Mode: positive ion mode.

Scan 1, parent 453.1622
123.0620:10 198.1219:9 220.9454:9 261.1038:19 262.1044:14[C9H16N3O6+] 277.1289:100 278.1368:28 350.0864:9 397.2153:9 453.1597:28[C19H25N4O9+ (precursor)]
Identity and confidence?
Likely formula C19H24N4O9 ([M+H]+, ion C19H25N4O9+). Class: Organooxygen compounds. This scan alone may not settle the call. RT 51 s.

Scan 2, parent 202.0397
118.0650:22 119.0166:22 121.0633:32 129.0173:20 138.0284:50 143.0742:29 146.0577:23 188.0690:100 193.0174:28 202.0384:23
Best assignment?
No confident formula. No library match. RT 55 s.

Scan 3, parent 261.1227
84.0452:21[C4H6NO+] 86.0977:11[C5H12N+] 132.0834:14 132.1056:12 144.0823:17[C10H10N+] 146.0625:32 188.0722:100[C11H10NO2+ (loss of C3H7NO)] 215.1174:16[C13H15N2O+ (loss of CH2O2)] 245.0968:12 261.1219:43[C14H17N2O3+ (precursor)]
What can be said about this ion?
Best ion formula, uncertain: C14H17N2O3+. RT 74 s.

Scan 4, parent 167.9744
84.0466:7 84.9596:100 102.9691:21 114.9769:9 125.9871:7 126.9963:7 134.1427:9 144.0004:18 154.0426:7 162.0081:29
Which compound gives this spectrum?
Likely inorganic or metal-containing ion. RT 76 s.

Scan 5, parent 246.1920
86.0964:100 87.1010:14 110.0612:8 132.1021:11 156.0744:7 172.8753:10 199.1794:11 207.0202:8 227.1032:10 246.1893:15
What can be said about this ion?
No confident formula. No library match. RT 105 s.

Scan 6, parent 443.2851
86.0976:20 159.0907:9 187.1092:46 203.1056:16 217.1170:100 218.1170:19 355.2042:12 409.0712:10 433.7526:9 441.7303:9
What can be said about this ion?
Best ion formula, uncertain: C21H39N4O6+. This scan alone may not settle the call. RT 128 s.

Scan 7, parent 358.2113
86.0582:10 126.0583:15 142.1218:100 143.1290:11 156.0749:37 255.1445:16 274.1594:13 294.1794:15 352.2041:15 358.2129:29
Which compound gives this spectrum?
Fragments with one fitting formula: 143.1290 C6H15N4+. No confident formula. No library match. RT 129 s.

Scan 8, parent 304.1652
130.0667:10[C9H8N+] 132.0812:28[C9H10N+] 144.0811:17[C10H10N+] 159.0927:100[C10H11N2+] 160.0942:22 188.0728:38 205.1003:48 287.1098:10 287.1388:70[C16H19N2O3+ (loss of NH3)] 304.1676:59[C16H22N3O3+ (precursor)]
What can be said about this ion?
Likely formula C16H21N3O3 ([M+H]+, ion C16H22N3O3+). Class: Carboxylic acids and derivatives. This scan alone may not settle the call. RT 131 s.
Structure candidates for C16H21N3O3 [M+H]+, most likely first: 10% tryptophylvaline, CC(C)C(NC(=O)C(N)Cc1c[nH]c2ccccc12)C(=O)O | 7% COC(=O)C(C)(C)NC(=O)C(N)Cc1c[nH]c2ccccc12 (in silico) | 4% 2-(2-aminopentanoylamino)-3-(1H-indol-3-yl)propanoic acid, CCCC(N)C(=O)NC(Cc1c[nH]c2ccccc12)C(=O)O | 79% none of these

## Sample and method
Sample origin: Homo sapiens
Instrument: impact
Study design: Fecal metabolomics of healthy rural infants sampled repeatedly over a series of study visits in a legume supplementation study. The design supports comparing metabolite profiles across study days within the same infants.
Extract: ethanol-water (9:1)
Clinical group: healthy
Time: day 2
Material: feces
Method: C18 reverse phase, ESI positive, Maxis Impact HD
Study: Malawi Legume Study
